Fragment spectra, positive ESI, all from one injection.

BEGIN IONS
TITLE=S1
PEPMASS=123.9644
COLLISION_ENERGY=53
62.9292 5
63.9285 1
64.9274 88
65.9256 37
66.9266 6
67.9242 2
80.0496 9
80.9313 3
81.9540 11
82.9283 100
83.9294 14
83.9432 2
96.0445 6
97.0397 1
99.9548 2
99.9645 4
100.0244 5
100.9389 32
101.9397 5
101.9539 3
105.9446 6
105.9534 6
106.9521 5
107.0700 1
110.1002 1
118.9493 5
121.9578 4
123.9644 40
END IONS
Likely inorganic or metal-containing ion. Confidence 0.80. The spectrum may be mixed. Observed at 1607 s.

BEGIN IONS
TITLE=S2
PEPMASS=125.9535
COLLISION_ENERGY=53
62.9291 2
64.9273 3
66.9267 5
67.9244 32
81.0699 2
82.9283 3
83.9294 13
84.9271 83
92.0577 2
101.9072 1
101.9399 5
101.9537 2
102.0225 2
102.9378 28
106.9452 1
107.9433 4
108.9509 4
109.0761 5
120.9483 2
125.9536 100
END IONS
Likely inorganic or metal-containing ion. Confidence 0.80. Observed at 1598 s.

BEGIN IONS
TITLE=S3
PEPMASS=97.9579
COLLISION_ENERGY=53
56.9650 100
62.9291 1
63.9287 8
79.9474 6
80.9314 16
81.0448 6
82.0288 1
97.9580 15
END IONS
Likely inorganic or metal-containing ion. Confidence 0.80. The spectrum may be mixed. Observed at 1604 s.

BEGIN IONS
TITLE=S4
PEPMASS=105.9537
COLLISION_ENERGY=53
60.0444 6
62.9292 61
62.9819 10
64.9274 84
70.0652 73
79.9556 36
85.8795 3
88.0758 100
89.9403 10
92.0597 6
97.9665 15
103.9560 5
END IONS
Not annotated. The spectrum may be mixed. Observed at 1607 s.

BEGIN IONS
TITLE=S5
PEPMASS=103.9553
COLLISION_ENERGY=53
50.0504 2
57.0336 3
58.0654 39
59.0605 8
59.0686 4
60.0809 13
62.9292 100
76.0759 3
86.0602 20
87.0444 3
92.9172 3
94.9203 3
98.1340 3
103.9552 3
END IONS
No annotation. The spectrum may be mixed. Observed at 1609 s.

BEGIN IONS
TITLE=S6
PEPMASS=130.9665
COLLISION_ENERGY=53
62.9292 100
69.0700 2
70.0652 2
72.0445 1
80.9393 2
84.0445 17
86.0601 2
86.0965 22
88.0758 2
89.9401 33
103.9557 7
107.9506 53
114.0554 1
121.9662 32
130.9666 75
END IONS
Likely copper adduct ion: CuC3H4N2+. Confidence 0.96. Observed at 1609 s.

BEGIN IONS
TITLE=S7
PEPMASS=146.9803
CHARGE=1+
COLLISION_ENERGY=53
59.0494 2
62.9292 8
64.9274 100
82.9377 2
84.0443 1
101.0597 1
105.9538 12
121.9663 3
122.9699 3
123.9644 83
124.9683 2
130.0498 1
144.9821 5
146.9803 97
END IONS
Likely inorganic or metal-containing ion. Confidence 0.80. Observed at 1598 s.

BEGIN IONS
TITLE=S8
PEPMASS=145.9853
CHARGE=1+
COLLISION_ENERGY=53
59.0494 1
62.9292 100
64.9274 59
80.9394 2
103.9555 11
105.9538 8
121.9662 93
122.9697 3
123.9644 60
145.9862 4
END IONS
Likely inorganic or metal-containing ion. Confidence 0.80. Observed at 1609 s.

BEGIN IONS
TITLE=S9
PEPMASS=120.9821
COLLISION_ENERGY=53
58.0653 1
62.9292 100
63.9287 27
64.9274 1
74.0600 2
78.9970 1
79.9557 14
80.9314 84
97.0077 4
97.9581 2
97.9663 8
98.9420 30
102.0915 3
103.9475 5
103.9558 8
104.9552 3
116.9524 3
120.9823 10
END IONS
Likely inorganic or metal-containing ion. Confidence 0.80. Observed at 1610 s.

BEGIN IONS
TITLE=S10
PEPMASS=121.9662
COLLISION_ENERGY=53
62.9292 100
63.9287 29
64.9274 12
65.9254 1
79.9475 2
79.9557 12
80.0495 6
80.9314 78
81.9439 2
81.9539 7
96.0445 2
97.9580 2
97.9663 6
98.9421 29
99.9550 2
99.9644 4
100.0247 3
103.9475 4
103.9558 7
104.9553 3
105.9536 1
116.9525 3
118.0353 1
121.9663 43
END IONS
Likely inorganic or metal-containing ion. Confidence 0.80. The spectrum may be mixed. Observed at 1612 s.

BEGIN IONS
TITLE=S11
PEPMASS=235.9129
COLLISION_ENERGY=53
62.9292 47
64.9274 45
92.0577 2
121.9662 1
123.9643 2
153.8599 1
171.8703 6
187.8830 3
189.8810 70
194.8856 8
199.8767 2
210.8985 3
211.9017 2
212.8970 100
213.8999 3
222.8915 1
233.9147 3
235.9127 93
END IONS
Likely inorganic or metal-containing ion. Confidence 0.80. Observed at 1610 s.

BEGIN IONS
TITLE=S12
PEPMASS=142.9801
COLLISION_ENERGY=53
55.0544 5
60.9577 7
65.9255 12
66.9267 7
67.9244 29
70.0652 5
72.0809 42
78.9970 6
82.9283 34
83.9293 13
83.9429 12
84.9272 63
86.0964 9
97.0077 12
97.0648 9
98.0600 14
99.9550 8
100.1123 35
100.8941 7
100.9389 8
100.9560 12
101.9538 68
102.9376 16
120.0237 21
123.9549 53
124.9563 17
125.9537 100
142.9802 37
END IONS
Likely inorganic or metal-containing ion. Confidence 0.80. Observed at 1598 s.

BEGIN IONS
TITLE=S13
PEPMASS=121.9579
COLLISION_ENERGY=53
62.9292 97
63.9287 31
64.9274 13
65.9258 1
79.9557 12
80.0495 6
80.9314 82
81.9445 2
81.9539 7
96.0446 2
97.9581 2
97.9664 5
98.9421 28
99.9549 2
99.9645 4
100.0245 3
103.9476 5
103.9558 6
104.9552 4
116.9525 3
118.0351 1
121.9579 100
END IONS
Likely inorganic or metal-containing ion. Confidence 0.80. Observed at 1609 s.

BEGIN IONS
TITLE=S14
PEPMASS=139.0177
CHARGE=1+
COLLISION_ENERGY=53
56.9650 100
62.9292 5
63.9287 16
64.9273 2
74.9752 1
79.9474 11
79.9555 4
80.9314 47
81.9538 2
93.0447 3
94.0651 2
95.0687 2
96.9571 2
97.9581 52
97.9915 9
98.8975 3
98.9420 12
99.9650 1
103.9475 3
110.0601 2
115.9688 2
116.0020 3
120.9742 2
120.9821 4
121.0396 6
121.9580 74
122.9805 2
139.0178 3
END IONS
Likely inorganic or metal-containing ion. Confidence 0.80. The spectrum may be mixed. Observed at 1612 s.

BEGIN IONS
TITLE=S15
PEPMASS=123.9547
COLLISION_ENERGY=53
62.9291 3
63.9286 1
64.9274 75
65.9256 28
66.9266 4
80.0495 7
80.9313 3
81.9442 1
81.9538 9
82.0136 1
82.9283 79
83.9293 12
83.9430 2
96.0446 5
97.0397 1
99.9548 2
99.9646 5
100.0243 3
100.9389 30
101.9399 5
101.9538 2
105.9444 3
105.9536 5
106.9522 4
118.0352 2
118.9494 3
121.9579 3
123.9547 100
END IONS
Likely inorganic or metal-containing ion. Confidence 0.80. Observed at 1606 s.

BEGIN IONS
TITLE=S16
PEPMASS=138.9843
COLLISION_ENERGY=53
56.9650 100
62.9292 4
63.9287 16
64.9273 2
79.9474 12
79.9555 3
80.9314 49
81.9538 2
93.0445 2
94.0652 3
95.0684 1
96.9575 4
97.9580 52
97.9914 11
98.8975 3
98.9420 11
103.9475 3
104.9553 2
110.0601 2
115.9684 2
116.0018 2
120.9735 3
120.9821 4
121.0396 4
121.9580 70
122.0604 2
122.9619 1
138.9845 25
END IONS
Likely inorganic or metal-containing ion. Confidence 0.80. Observed at 1606 s.

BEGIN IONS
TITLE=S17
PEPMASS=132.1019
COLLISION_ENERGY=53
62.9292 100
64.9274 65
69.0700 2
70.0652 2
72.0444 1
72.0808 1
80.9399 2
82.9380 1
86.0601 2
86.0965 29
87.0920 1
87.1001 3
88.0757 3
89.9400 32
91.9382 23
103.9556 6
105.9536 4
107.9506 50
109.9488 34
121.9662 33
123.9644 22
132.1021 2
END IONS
Ion C6H14NO2+, likely [M+H]+ of C6H13NO2; structure open. Much of the strong signal is not assigned to this ion. Observed at 1607 s.

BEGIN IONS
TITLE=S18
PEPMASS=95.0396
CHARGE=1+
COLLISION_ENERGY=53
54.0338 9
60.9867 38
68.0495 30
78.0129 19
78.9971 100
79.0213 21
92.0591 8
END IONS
Losses from the precursor: NH3 to 78.0129. Observed at 1598 s.

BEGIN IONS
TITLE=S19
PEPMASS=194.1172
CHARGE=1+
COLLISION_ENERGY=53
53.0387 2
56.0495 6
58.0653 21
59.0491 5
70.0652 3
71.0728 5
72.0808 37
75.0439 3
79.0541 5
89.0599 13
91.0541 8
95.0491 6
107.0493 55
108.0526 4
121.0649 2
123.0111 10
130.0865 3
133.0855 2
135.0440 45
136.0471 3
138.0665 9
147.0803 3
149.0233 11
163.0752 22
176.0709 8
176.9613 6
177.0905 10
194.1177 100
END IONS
Ion C11H16NO2+, likely [M+H]+ of C11H15NO2; structure open. Confidence 0.86. Observed at 1604 s.
Assigned peaks: 194.1177 = precursor; 177.0905 = C11H13O2+ loss of NH3; 163.0752 = C10H11O2+ loss of CH5N; 147.0803 = C10H11O+ loss of CH5NO; 135.0440 = C8H7O2+ loss of C3H9N; 130.0865 = C6H12NO2+ loss of C5H4; 121.0649 = C8H9O+ loss of C3H7NO; 107.0493 = C7H7O+ loss of C4H9NO; 95.0491 = C6H7O+ loss of C5H9NO; 91.0541 = C7H7+; 79.0541 = C6H7+; 75.0439 = C3H7O2+; 72.0808 = C4H10N+; 70.0652 = C4H8N+; 59.0491 = C3H7O+; 58.0653 = C3H8N+; 56.0495 = C3H6N+; 53.0387 = C4H5+
Ranked candidates for C11H15NO2 [M+H]+: 3,4-Methylenedioxy-N-methylamphetamine (MDMA), CNC(C)Cc1ccc2c(c1)OCO2, p=30%; other, p=70%

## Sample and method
Acquired on: Thermo Q Exactive Orbitrap
Method: MS/MS positive mode
Run type: pooled QC
This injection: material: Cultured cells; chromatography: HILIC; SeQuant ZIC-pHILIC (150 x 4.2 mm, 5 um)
Project: Chemoresistant Cancer Cell Lines are Characterized by Migratory, Amino Acid Metabolism, Protein Catabolism and IFN1 Signalling Perturbations
Accession: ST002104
